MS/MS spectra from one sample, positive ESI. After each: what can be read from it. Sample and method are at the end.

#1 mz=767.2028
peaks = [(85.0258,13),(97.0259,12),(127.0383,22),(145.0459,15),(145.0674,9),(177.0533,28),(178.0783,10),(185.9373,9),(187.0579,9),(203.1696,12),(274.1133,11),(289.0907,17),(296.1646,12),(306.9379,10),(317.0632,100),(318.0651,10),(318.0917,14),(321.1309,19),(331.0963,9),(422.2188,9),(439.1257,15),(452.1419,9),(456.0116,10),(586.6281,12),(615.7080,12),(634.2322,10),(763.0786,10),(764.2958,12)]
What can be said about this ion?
Ion formula probably C34H39O20+. Elutes at 3.3 min.
Assigned peaks: 331.0963: C21H15O4+; 321.1309: C17H21O6+; 317.0632: C16H13O7+; 289.0907: C12H17O8+; 177.0533: C10H9O3+; 127.0383: C6H7O3+

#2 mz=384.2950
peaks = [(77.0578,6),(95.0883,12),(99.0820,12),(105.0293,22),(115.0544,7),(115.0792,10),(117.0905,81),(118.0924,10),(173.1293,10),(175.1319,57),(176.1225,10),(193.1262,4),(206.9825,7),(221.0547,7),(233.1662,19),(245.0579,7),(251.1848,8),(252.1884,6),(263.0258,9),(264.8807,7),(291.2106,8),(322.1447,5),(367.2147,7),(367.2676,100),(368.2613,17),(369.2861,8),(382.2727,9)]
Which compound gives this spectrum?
Ion formula probably C18H42NO7+. Elutes at 3.6 min.
Possible structures for C18H38O7 [M+NH4]+ (probability): OCCCOCCCOCCCOCCCOCCCOCCCO 0.19; not listed 0.81
Assigned peaks: 368.2613: C17H38NO7+ (CH4 lost); 367.2676: C18H39O7+ (NH3 lost); 251.1848: C12H27O5+ (C6H15NO2 lost); 175.1319: C9H19O3+; 117.0905: C6H13O2+; 115.0544: C9H7+

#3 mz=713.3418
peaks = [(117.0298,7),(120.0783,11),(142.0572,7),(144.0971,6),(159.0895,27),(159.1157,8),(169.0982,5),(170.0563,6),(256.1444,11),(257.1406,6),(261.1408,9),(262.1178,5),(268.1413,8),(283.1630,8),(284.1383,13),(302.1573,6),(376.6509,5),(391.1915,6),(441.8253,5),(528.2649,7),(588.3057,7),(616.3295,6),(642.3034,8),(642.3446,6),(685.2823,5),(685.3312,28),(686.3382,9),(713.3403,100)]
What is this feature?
Ion C37H45N8O7+, likely [M+H]+ of C37H44N8O7; structure open. A better scan would help confirm this. Elutes at 3.9 min.
Possible structures for C37H44N8O7 [M+H]+ (probability): CC1NC(=O)CNC(=O)CNC(=O)C(Cc2ccccc2)NC(=O)C(Cc2c[nH]c3ccccc23)NC(=O)C2CCCN2C(=O)C2CCCN2C1=O (in silico) 0.17; not listed 0.83
Assigned peaks: 713.3403: precursor; 642.3034: C34H40N7O6+ (C3H5NO lost); 284.1383: C16H18N3O2+; 262.1178: C13H16N3O3+; 256.1444: C15H18N3O+; 170.0563: C6H8N3O3+; 159.1157: C12H15+; 117.0298: C3H5N2O3+

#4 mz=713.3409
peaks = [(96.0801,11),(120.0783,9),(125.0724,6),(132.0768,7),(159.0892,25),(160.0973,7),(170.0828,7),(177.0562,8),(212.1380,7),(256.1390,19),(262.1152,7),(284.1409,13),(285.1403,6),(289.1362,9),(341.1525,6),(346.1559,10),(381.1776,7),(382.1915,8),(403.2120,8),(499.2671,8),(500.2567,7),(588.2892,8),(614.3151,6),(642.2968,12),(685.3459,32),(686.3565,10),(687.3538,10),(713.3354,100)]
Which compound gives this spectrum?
Ion C37H45N8O7+, likely [M+H]+ of C37H44N8O7; structure open. Class: Carboxylic acids and derivatives. A better scan would help confirm this. Elutes at 3.9 min.
Possible structures for C37H44N8O7 [M+H]+ (probability): CC1NC(=O)CNC(=O)CNC(=O)C(Cc2ccccc2)NC(=O)C(Cc2c[nH]c3ccccc23)NC(=O)C2CCCN2C(=O)C2CCCN2C1=O (in silico) 0.17; not listed 0.83
Assigned peaks: 713.3354: precursor; 685.3459: C36H45N8O6+ (CO lost); 642.2968: C34H40N7O6+ (C3H5NO lost); 382.1915: C25H24N3O+; 212.1380: C10H18N3O2+; 160.0973: C7H14NO3+; 132.0768: C4H10N3O2+; 96.0801: C6H10N+

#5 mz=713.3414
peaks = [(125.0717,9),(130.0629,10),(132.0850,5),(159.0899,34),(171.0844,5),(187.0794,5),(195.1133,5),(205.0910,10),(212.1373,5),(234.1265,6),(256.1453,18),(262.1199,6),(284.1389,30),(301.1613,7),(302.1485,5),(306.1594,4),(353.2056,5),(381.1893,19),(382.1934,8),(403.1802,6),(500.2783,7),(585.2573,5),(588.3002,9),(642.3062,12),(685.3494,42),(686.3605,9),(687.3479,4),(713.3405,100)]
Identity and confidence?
Ion C37H45N8O7+, likely [M+H]+ of C37H44N8O7; structure open. Class: Carboxylic acids and derivatives. A better scan would help confirm this. Elutes at 3.9 min.
Possible structures for C37H44N8O7 [M+H]+ (probability): CC1NC(=O)CNC(=O)CNC(=O)C(Cc2ccccc2)NC(=O)C(Cc2c[nH]c3ccccc23)NC(=O)C2CCCN2C(=O)C2CCCN2C1=O (in silico) 0.17; not listed 0.83
Assigned peaks: 713.3405: precursor; 685.3494: C36H45N8O6+ (CO lost); 642.3062: C34H40N7O6+ (C3H5NO lost); 306.1594: C19H20N3O+; 302.1485: C16H20N3O3+; 284.1389: C16H18N3O2+; 234.1265: C17H16N+; 195.1133: C10H15N2O2+; 159.0899: C10H11N2+; 125.0717: C6H9N2O+

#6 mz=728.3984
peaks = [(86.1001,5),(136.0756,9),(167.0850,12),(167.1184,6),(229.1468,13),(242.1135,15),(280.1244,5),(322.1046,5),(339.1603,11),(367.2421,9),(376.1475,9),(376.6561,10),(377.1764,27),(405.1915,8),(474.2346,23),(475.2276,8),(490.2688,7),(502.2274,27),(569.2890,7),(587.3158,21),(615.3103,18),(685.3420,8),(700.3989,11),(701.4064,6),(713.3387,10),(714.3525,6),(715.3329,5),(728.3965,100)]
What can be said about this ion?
Ion formula probably C36H54N7O9+. Elutes at 3.9 min.
Possible structures for C36H53N7O9 [M+H]+ (probability): CC(C)CC1NC(=O)C(Cc2ccc(O)cc2)NC(=O)CNC(=O)C(CO)NC(=O)C2CCCN2C(=O)C2CCCN2C(=O)C(CC(C)C)NC1=O 0.22; Citrusin III, CC(C)CC1NC(=O)C2CCCN2C(=O)C(CO)NC(=O)CNC(=O)C(Cc2ccc(O)cc2)NC(=O)C2CCCN2C(=O)C(CC(C)C)NC1=O 0.05; not listed 0.73
Assigned peaks: 728.3965: precursor; 700.3989: C35H54N7O8+ (CO lost); 615.3103: C30H43N6O8+ (C6H11NO lost); 280.1244: C8H18N5O6+; 167.1184: C9H15N2O+; 167.0850: C13H11+; 136.0756: C8H10NO+

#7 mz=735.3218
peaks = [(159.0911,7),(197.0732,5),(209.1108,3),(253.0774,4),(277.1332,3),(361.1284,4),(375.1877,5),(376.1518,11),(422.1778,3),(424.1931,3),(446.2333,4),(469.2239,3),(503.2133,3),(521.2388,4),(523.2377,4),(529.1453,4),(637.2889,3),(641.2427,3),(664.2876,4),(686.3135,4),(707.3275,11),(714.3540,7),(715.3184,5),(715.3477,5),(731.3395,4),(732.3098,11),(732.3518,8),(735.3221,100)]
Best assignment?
Ion formula probably C37H44N8NaO7+. Another ion of the same compound would help confirm this. Elutes at 3.9 min.
Assigned peaks: 735.3221: precursor; 707.3275: C36H44N8NaO6+ (CO lost); 159.0911: C10H11N2+

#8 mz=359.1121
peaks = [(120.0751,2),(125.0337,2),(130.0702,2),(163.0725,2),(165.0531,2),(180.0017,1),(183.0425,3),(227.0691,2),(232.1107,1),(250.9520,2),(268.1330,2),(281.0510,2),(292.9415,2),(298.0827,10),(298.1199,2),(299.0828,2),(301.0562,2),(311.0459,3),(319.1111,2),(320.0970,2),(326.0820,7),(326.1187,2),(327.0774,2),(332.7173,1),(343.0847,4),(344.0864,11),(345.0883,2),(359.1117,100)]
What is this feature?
Ion C19H19O7+, likely [M+H]+ of C19H18O7; structure open. Elutes at 3.9 min.

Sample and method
Species: Citrus sinensis
Mass spectrometer: maXis 4G
Study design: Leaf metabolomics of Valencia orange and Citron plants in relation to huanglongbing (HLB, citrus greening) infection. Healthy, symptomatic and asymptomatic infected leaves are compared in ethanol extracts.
This injection: extract: ethanol; material: leaf; strain: Valencia orange
Project: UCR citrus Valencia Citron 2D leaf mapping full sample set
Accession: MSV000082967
